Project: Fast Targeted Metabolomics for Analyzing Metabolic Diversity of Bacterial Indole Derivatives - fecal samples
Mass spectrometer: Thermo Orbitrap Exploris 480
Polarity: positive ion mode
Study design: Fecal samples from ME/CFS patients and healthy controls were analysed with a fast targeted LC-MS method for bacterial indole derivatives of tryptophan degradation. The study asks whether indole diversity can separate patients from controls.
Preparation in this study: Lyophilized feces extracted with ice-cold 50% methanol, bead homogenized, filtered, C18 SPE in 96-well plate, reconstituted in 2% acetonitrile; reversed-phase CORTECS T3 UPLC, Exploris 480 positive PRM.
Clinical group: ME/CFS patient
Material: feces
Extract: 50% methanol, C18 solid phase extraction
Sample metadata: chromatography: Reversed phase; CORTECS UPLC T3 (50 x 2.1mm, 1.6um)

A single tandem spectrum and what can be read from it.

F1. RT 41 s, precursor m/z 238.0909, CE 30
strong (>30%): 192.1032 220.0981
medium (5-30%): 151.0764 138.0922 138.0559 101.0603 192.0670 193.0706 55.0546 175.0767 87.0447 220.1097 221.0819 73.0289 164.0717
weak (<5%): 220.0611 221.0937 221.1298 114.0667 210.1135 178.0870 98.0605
Ion formula probably C11H13N2O4+. What was isolated is the M+1 isotope of that ion.
